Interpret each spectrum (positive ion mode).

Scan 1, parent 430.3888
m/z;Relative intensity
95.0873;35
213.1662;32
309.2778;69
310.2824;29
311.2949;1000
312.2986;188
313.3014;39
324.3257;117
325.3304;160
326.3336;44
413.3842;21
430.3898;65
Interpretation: [M]+ of C25H52NO4; a weak lead is bis(2-hydroxyethyl)-methyl-(2-octadecanoyloxyethyl)azanium, CCCCCCCCCCCCCCCCCC(=O)OCC[N+](C)(CCO)CCO or something close to it. (p = 0.58). Retention time: 6.8 min.
Assigned peaks: 311.2949: C20H39O2+; 324.3257: C21H42NO+; 430.3898: C25H52NO4+ (precursor)
Structure candidates, most likely first: bis(2-hydroxyethyl)-methyl-(2-octadecanoyloxyethyl)azanium, CCCCCCCCCCCCCCCCCC(=O)OCC[N+](C)(CCO)CCO as [M]+ 0.58; 2-(2-prop-2-enoxyethoxy)ethyl octadecanoate, C=CCOCCOCCOC(=O)CCCCCCCCCCCCCCCCC as [M+NH4]+ 0.04; 2-[2-[2-(methylamino)ethoxy]ethoxy]ethyl octadecanoate, CCCCCCCCCCCCCCCCCC(=O)OCCOCCOCCNC as [M+H]+ 0.03; something else 0.35

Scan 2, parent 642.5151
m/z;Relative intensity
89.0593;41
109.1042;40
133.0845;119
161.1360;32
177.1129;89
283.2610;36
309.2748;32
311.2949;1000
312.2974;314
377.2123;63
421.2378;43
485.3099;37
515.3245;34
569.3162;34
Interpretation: [M+NH4]+ of C33H68O10; a weak lead is CCCCCCCCCCCCCCCOCCOCCOCCOCCOCCOCCOCCOCCOCCO or something close to it. A better scan would help confirm this. (p = 0.50). Retention time: 7.5 min.
Assigned peaks: 89.0593: C4H9O2+; 311.2949: C20H39O2+
Structure candidates for C33H68O10 [M+NH4]+, most likely first: CCCCCCCCCCCCCCCOCCOCCOCCOCCOCCOCCOCCOCCOCCO 0.39; something else 0.61

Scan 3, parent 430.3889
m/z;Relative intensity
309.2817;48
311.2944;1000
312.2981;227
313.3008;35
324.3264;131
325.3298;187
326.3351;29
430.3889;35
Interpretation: [M]+ of C25H52NO4; a weak lead is bis(2-hydroxyethyl)-methyl-(2-octadecanoyloxyethyl)azanium, CCCCCCCCCCCCCCCCCC(=O)OCC[N+](C)(CCO)CCO or something close to it. (p = 0.59). Retention time: 6.9 min.
Assigned peaks: 311.2944: C20H39O2+; 324.3264: C21H42NO+; 430.3889: C25H52NO4+ (precursor)
Structure candidates, most likely first: bis(2-hydroxyethyl)-methyl-(2-octadecanoyloxyethyl)azanium, CCCCCCCCCCCCCCCCCC(=O)OCC[N+](C)(CCO)CCO as [M]+ 0.59; 2-(2-prop-2-enoxyethoxy)ethyl octadecanoate, C=CCOCCOCCOC(=O)CCCCCCCCCCCCCCCCC as [M+NH4]+ 0.04; 2-[2-[2-(methylamino)ethoxy]ethoxy]ethyl octadecanoate, CCCCCCCCCCCCCCCCCC(=O)OCCOCCOCCNC as [M+H]+ 0.03; something else 0.34

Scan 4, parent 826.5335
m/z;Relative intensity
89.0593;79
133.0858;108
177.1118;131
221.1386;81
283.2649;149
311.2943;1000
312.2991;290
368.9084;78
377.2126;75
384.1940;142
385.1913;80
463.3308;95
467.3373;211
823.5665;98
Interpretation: A weak lead: PC 40:9;O, C48H78NO9P, [M+H-H2O]+. A better scan would help confirm this. (p = 0.61). Retention time: 7.2 min.
Assigned peaks: 311.2943: C20H39O2+; 377.2126: C25H29O3+; 385.1913: C23H30O3P+

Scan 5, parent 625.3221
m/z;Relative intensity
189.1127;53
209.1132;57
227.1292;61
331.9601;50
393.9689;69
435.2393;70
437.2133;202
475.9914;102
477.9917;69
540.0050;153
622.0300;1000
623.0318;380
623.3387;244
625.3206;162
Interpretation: Ion formula probably C30H50NaO12+. A better scan would help confirm this. Some main peaks are unassigned, so the spectrum may be mixed. Retention time: 5.6 min.

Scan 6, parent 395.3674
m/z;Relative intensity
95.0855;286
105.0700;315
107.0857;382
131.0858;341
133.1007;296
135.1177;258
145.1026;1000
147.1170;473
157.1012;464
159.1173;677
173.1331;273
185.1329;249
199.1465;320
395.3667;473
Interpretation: Ion formula probably C29H47+. (p = 0.88). Retention time: 7.1 min.
Assigned peaks: 95.0855: C7H11+; 105.0700: C8H9+; 107.0857: C8H11+; 131.0858: C10H11+; 135.1177: C10H15+; 147.1170: C11H15+; 157.1012: C12H13+; 159.1173: C12H15+; 173.1331: C13H17+; 185.1329: C14H17+; 395.3667: C29H47+ (precursor)
Structure candidates, most likely first: Ikshusterol, CCC(CCC(C)C1CCC2C3C(O)C=C4CC(O)CCC4(C)C3CCC12C)C(C)C as [M+H-2H2O]+ 0.19; Stigmast-4-ene-3,6-diol, CCC(CCC(C)C1CCC2C3CC(O)C4=CC(O)CCC4(C)C3CCC12C)C(C)C as [M+H-2H2O]+ 0.04; CCC(CCC(C)C1CCC2C3C=CC4=CC=CCC4(C)C3CCC12C)C(C)C as [M+H]+ 0.04; something else 0.73

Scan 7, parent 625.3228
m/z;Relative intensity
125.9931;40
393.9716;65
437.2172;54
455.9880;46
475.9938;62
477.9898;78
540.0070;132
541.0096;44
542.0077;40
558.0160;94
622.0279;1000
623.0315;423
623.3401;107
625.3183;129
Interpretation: Ion formula probably C30H50NaO12+. A better scan would help confirm this. Some main peaks are unassigned, so the spectrum may be mixed. Retention time: 5.7 min.

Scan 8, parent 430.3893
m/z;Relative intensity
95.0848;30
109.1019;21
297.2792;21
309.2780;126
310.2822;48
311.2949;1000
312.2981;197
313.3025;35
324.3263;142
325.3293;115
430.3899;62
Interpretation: [M]+ of C25H52NO4; a weak lead is bis(2-hydroxyethyl)-methyl-(2-octadecanoyloxyethyl)azanium, CCCCCCCCCCCCCCCCCC(=O)OCC[N+](C)(CCO)CCO or something close to it. A better scan would help confirm this. (p = 0.56). Retention time: 6.8 min.
Assigned peaks: 311.2949: C20H39O2+; 324.3263: C21H42NO+; 430.3899: C25H52NO4+ (precursor)
Structure candidates, most likely first: bis(2-hydroxyethyl)-methyl-(2-octadecanoyloxyethyl)azanium, CCCCCCCCCCCCCCCCCC(=O)OCC[N+](C)(CCO)CCO as [M]+ 0.56; 2-(2-prop-2-enoxyethoxy)ethyl octadecanoate, C=CCOCCOCCOC(=O)CCCCCCCCCCCCCCCCC as [M+NH4]+ 0.03; 2-[2-[2-(methylamino)ethoxy]ethoxy]ethyl octadecanoate, CCCCCCCCCCCCCCCCCC(=O)OCCOCCOCCNC as [M+H]+ 0.03; something else 0.38

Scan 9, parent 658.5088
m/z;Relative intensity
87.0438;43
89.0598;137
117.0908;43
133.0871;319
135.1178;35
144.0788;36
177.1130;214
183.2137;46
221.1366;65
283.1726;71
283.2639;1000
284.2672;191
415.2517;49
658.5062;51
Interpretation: Ion C33H72NO11+, likely [M+NH4]+ of C33H68O11; structure open. A better scan would help confirm this. (p = 0.75). Retention time: 6.8 min.
Assigned peaks: 87.0438: C4H7O2+; 89.0598: C4H9O2+; 117.0908: C6H13O2+; 415.2517: C18H39O10+; 658.5062: C33H72NO11+ (precursor)
Structure candidates for C33H68O11 [M+NH4]+, most likely first: C13-Alcohol-10-ethoxylate, CCCCCCCCCCCCCOCCOCCOCCOCCOCCOCCOCCOCCOCCOCCO 0.39; something else 0.61

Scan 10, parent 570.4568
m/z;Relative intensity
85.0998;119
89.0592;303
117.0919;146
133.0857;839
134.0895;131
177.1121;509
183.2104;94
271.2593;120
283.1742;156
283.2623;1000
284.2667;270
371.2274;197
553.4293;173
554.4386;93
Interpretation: Ion C29H64NO9+, likely [M+NH4]+ of C29H60O9; structure open. (p = 0.72). Retention time: 6.7 min.
Assigned peaks: 89.0592: C4H9O2+; 117.0919: C6H13O2+; 183.2104: C13H27+; 283.1742: C12H27O7+; 371.2274: C16H35O9+; 553.4293: C29H61O9+ (loss of NH3)
Structure candidates for C29H60O9 [M+NH4]+, most likely first: CCCCCCCCCCCCCOCCOCCOCCOCCOCCOCCOCCOCCO 0.11; CC(C)CCCCCCCCCCOCCOCCOCCOCCOCCOCCOCCOCCO 0.05; something else 0.84

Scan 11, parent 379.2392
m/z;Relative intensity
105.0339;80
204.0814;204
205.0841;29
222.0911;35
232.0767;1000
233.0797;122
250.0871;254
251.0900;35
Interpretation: [M+NH4]+ of C24H27NO2; best candidate, uncertain: Octocrylene, CCCCC(CC)COC(=O)C(C#N)=C(c1ccccc1)c1ccccc1. Some main peaks are unassigned, so the spectrum may be mixed. Retention time: 7.2 min.

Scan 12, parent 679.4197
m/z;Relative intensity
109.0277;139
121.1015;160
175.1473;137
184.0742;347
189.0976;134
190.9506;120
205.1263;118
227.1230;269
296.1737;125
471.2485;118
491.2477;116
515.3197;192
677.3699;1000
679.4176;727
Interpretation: Low-mass fragments fit 121.1015 C9H13+. Retention time: 5.7 min.

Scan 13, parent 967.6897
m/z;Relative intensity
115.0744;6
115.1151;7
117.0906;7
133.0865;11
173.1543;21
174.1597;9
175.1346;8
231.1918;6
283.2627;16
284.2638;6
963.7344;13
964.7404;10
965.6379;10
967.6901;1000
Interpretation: Low-mass fragments fit 173.1543 C10H21O2+. Retention time: 7.8 min.

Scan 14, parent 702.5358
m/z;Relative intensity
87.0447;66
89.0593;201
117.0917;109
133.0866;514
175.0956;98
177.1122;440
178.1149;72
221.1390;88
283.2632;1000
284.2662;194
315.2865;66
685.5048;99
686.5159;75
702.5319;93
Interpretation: [M+NH4]+ of C35H72O12; a weak lead is CCCCCCCCCCCCCOCCOCCOCCOCCOCCOCCOCCOCCOCCOCCOCCO or something close to it. Likely class: Organooxygen compounds. (p = 0.51). Retention time: 6.7 min.
Assigned peaks: 87.0447: C4H7O2+; 89.0593: C4H9O2+; 117.0917: C6H13O2+; 175.0956: C8H15O4+; 221.1390: C10H21O5+; 702.5319: C35H76NO12+ (precursor)
Structure candidates for C35H72O12 [M+NH4]+, most likely first: CCCCCCCCCCCCCOCCOCCOCCOCCOCCOCCOCCOCCOCCOCCOCCO 0.39; CC(C)CCCCCCCCCCOCCOCCOCCOCCOCCOCCOCCOCCOCCOCCOCCO 0.07; something else 0.54

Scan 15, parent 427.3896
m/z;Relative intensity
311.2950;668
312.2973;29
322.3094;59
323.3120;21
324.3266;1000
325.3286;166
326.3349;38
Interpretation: [M+H]+ of C25H50N2O3; a weak lead is carboxymethyl-dimethyl-[3-(octadecanoylamino)propyl]azanium, CCCCCCCCCCCCCCCCCC(=O)NCCC[N+](C)(C)CC(=O)[O-] or something close to it. (p = 0.53). Retention time: 6.9 min.
Assigned peaks: 311.2950: C20H39O2+; 322.3094: C21H40NO+; 324.3266: C21H42NO+
Structure candidates for C25H50N2O3 [M+H]+, most likely first: carboxymethyl-dimethyl-[3-(octadecanoylamino)propyl]azanium, CCCCCCCCCCCCCCCCCC(=O)NCCC[N+](C)(C)CC(=O)[O-] 0.53; something else 0.47

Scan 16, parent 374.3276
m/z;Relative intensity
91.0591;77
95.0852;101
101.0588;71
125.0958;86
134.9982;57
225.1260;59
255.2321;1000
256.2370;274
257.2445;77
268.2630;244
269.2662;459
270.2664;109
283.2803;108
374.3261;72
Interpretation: [M]+ of C21H44NO4; a weak lead is bis(2-hydroxyethyl)-methyl-(2-tetradecanoyloxyethyl)azanium, CCCCCCCCCCCCCC(=O)OCC[N+](C)(CCO)CCO or something close to it. (p = 0.52). Retention time: 5.7 min.
Assigned peaks: 95.0852: C7H11+; 101.0588: C5H9O2+; 125.0958: C8H13O+; 255.2321: C16H31O2+; 268.2630: C17H34NO+; 374.3261: C21H44NO4+ (precursor)
Structure candidates for C21H44NO4 [M]+, most likely first: bis(2-hydroxyethyl)-methyl-(2-tetradecanoyloxyethyl)azanium, CCCCCCCCCCCCCC(=O)OCC[N+](C)(CCO)CCO 0.52; something else 0.48

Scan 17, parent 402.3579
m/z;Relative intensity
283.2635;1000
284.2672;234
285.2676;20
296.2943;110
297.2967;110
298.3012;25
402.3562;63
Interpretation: [M]+ of C23H48NO4; a weak lead is 2-hexadecanoyloxyethyl-bis(2-hydroxyethyl)-methylazanium, CCCCCCCCCCCCCCCC(=O)OCC[N+](C)(CCO)CCO or something close to it. (p = 0.69). Retention time: 6.3 min.
Assigned peaks: 296.2943: C19H38NO+; 402.3562: C23H48NO4+ (precursor)
Structure candidates, most likely first: 2-hexadecanoyloxyethyl-bis(2-hydroxyethyl)-methylazanium, CCCCCCCCCCCCCCCC(=O)OCC[N+](C)(CCO)CCO as [M]+ 0.69; 2-[2-[2-(methylamino)ethoxy]ethoxy]ethyl hexadecanoate, CCCCCCCCCCCCCCCC(=O)OCCOCCOCCNC as [M+H]+ 0.03; something else 0.28

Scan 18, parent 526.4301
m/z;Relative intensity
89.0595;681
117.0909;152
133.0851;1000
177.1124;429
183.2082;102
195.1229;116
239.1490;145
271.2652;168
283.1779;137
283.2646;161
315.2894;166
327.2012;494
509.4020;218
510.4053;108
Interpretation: Ion formula probably C27H60NO8+. (p = 0.56). Retention time: 6.7 min.
Assigned peaks: 117.0909: C6H13O2+; 195.1229: C8H19O5+; 239.1490: C10H23O6+; 327.2012: C14H31O8+; 509.4020: C27H57O8+ (loss of NH3)

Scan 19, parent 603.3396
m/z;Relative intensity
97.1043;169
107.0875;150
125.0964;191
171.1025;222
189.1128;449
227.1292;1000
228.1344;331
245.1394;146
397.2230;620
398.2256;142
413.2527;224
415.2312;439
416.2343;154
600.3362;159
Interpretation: Ion formula probably C30H51O12+. A better scan would help confirm this. (p = 0.80). Retention time: 5.6 min.
Assigned peaks: 125.0964: C8H13O+; 171.1025: C9H15O3+; 189.1128: C9H17O4+; 227.1292: C12H19O4+; 245.1394: C12H21O5+; 397.2230: C21H33O7+; 413.2527: C22H37O7+; 415.2312: C21H35O8+

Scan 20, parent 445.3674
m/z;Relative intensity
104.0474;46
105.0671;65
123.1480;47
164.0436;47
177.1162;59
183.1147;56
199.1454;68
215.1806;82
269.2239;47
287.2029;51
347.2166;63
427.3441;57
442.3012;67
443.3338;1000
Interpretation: Ion formula probably C29H49O3+. A better scan would help confirm this. Some main peaks are unassigned, so the spectrum may be mixed. Retention time: 6.5 min.

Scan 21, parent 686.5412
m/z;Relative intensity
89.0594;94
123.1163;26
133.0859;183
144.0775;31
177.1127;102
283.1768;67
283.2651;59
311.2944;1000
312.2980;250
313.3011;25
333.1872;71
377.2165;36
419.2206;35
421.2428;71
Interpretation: [M+NH4]+ of C35H72O11; a weak lead is CCCCCCCCCCCCCCCOCCOCCOCCOCCOCCOCCOCCOCCOCCOCCO or something close to it. (p = 0.52). Retention time: 7.5 min.
Assigned peaks: 89.0594: C4H9O2+; 283.1768: C12H27O7+; 311.2944: C20H39O2+
Structure candidates for C35H72O11 [M+NH4]+, most likely first: CCCCCCCCCCCCCCCOCCOCCOCCOCCOCCOCCOCCOCCOCCOCCO 0.52; something else 0.48

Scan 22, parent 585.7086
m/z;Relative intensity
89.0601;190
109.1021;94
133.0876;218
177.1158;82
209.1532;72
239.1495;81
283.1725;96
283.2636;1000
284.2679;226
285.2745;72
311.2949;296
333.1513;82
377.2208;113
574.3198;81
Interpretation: Low-mass fragments fit 109.1021 C8H13+, 89.0601 C4H9O2+. Retention time: 7.1 min.

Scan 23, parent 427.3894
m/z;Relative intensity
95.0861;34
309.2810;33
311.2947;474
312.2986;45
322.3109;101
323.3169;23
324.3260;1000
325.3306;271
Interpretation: [M+H]+ of C25H50N2O3; a weak lead is carboxymethyl-dimethyl-[3-(octadecanoylamino)propyl]azanium, CCCCCCCCCCCCCCCCCC(=O)NCCC[N+](C)(C)CC(=O)[O-] or something close to it. (p = 0.52). Retention time: 6.9 min.
Assigned peaks: 311.2947: C20H39O2+; 322.3109: C21H40NO+; 324.3260: C21H42NO+
Structure candidates for C25H50N2O3 [M+H]+, most likely first: carboxymethyl-dimethyl-[3-(octadecanoylamino)propyl]azanium, CCCCCCCCCCCCCCCCCC(=O)NCCC[N+](C)(C)CC(=O)[O-] 0.52; something else 0.48

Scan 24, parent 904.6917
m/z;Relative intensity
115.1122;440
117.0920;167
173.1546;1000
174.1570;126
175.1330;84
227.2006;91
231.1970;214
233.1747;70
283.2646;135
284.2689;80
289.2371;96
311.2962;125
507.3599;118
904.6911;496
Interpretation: Ion formula probably C46H98NO15+. Another ion of the same compound would help confirm this. (p = 0.62). Retention time: 7.6 min.
Assigned peaks: 115.1122: C7H15O+; 117.0920: C6H13O2+; 173.1546: C10H21O2+; 175.1330: C9H19O3+; 227.2006: C14H27O2+; 231.1970: C13H27O3+; 233.1747: C12H25O4+; 289.2371: C16H33O4+; 311.2962: C20H39O2+; 904.6911: C46H98NO15+ (precursor)

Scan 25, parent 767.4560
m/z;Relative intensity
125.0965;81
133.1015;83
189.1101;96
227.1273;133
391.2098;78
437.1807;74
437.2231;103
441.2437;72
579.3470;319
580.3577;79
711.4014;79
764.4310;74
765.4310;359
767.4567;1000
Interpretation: Ion formula probably C39H68NaO13+. Another ion of the same compound would help confirm this. (p = 0.71). Retention time: 5.6 min.
Assigned peaks: 125.0965: C8H13O+; 227.1273: C12H19O4+; 437.1807: C20H30NaO9+; 441.2437: C21H38NaO8+; 579.3470: C30H52NaO9+; 767.4567: C39H68NaO13+ (precursor)

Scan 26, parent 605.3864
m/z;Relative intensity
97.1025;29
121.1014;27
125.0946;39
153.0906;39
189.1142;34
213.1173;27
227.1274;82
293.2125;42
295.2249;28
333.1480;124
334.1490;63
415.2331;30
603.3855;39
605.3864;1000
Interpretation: Low-mass fragments fit 121.1014 C9H13+. Retention time: 5.9 min.

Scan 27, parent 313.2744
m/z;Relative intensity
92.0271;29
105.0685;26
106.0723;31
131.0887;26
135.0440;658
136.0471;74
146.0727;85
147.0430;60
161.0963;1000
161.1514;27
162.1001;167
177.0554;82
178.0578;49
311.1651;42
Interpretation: Ion formula probably C19H37O3+. A better scan would help confirm this. Retention time: 7.2 min.

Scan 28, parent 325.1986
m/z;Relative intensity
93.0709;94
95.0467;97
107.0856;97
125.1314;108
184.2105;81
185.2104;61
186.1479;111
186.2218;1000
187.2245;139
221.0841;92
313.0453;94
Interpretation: Low-mass fragments fit 107.0856 C8H11+, 93.0709 C7H9+. Retention time: 6.6 min.

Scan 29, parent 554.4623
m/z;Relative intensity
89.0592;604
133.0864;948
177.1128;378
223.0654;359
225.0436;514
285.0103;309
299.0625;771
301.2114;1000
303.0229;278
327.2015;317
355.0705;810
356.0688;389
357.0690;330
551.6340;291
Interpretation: Low-mass fragments fit 89.0592 C4H9O2+. Retention time: 7.6 min.

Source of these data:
Organism: Homo sapiens
Acquired on: maXis
Extract: methanol 100%
Material: hand skin swab
Clinical group: transplant recipients, chronic illness
Treatment: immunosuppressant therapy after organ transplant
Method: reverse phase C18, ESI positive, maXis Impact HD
Side: Left
Time: clinic visit
Title: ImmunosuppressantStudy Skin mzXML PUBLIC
